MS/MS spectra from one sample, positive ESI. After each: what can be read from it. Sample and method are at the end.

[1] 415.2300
+++ 33-100%	119.086 [C9H11+]
++ 8-33%	120.089 133.101 [C10H13+] 135.080 [C9H11O+] 175.149 [C13H19+]
+ 0-8%	91.053 105.069 107.086 [C8H11+] 117.068 133.063 176.155
ID: Ion formula probably C19H36NaO8+. Another ion of the same compound would help confirm this. Observed at 219 s.

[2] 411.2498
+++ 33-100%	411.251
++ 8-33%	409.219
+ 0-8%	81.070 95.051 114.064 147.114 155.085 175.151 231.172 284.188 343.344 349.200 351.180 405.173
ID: Ion formula probably C24H36NaO4+. A better scan would help confirm this. Observed at 217 s.

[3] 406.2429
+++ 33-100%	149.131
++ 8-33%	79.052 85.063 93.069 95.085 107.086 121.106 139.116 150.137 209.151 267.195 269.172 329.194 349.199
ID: Ion formula probably C19H36NO8+. A better scan would help confirm this. Observed at 211 s.

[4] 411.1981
+++ 33-100%	149.133 [C11H17+] 409.219 411.198 [C19H32NaO8+ (precursor)]
++ 8-33%	79.055 [C6H7+] 93.070 [C7H9+] 107.086 [C8H11+] 291.156 [C15H24NaO4+] 349.196 351.176 [C17H28NaO6+ (C2H4O2 lost)]
+ 0-8%	119.083 121.098 167.144 [C11H19O+] 189.167 352.187
ID: Likely formula C19H32O8 ([M+Na]+, ion C19H32NaO8+). Observed at 209 s.

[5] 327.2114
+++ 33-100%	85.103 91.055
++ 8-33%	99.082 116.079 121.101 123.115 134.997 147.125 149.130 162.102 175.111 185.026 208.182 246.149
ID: Low-mass fragments fit 121.101 C9H13+. No confident formula. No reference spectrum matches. Observed at 221 s.

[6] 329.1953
+++ 33-100%	149.132 [C11H17+]
++ 8-33%	79.054 [C6H7+] 93.071 [C7H9+] 95.084 107.085 [C8H11+] 121.104 150.138 189.164 [C14H21+]
+ 0-8%	81.068 98.984 109.100 [C8H13+] 156.063 174.994 254.141
ID: Likely formula C17H28O6 ([M+H]+, ion C17H29O6+). A better scan would help confirm this. Observed at 209 s.

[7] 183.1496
+++ 33-100%	156.137 [C9H18NO+ (HCN lost)] 183.148 [C10H19N2O+ (precursor)]
++ 8-33%	85.068 155.103
+ 0-8%	77.920 156.164 159.960 181.023
ID: Likely formula C10H18N2O ([M+H]+, ion C10H19N2O+). A better scan would help confirm this. Observed at 220 s.

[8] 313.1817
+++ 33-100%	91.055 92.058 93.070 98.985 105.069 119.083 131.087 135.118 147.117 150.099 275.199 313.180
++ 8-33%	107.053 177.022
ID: Low-mass fragments fit 93.070 C7H9+. No confident formula. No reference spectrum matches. Observed at 210 s.

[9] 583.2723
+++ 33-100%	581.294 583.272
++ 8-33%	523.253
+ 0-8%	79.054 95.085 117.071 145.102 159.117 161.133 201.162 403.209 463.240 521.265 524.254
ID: Ion formula probably C27H44NaO12+. A better scan would help confirm this. Observed at 222 s.

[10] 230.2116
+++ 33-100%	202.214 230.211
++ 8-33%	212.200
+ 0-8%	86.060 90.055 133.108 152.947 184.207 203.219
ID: Ion formula C13H28NO2+; adduct and structure open. A better scan would help confirm this. Observed at 219 s.

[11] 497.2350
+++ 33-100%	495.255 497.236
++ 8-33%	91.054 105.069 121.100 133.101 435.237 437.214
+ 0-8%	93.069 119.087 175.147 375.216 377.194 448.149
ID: Mass differences fit C2H4O2 to 437.214. Low-mass fragments fit 133.101 C10H13+, 105.069 C8H9+, 91.054 C7H7+. No confident formula. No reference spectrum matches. Observed at 213 s.

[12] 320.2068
+++ 33-100%	123.117 [C9H15+] 243.159 [C13H23O4+ (C2H7NO2 lost)]
++ 8-33%	81.071 [C6H9+] 124.118 125.094 131.082 137.135 141.130 179.145 181.157 183.141 241.183 302.241
+ 0-8%	318.164
ID: Ion formula probably C15H30NO6+. Observed at 206 s.

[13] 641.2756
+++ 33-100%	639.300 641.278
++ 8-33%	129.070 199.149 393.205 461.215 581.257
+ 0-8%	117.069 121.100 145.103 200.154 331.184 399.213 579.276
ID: Low-mass fragments fit 129.070 C10H9+. No confident formula. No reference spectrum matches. Observed at 207 s.

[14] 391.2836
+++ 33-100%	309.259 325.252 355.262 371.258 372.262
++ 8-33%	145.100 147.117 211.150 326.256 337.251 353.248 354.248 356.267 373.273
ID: Ion formula C24H39O4+; adduct and structure open. Observed at 215 s.

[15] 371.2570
+++ 33-100%	119.085 [C9H11+] 145.100 [C11H13+] 147.118 157.101 [C12H13+] 325.252 [C23H33O+ (CH2O2 lost)] 326.256 353.246 [C24H33O2+ (H2O lost)] 371.259 [C24H35O3+ (precursor)]
++ 8-33%	155.084 159.118 [C12H15+] 183.116 [C14H15+] 185.133 [C14H17+] 195.115 307.238
ID: Ion formula C24H35O3+; adduct and structure open. A better scan would help confirm this. Observed at 218 s.
Possible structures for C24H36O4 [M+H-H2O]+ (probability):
  3,12-Diketocholanic acid, CC(CCC(=O)O)C1CCC2C3CCC4CC(=O)CCC4(C)C3CC(=O)C12C 0.33
  3,6-Diketocholanic acid, CC(CCC(=O)O)C1CCC2C3CC(=O)C4CC(=O)CCC4(C)C3CCC12C 0.03
  3,7-Diketocholanic acid, CC(CCC(=O)O)C1CCC2C3C(=O)CC4CC(=O)CCC4(C)C3CCC12C 0.03
  something else 0.61

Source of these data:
Source: Homo sapiens
Instrument: maXis
Sample: material: feces (swab extract); extract: 90% ethanol
Project: AMG 500 09202016
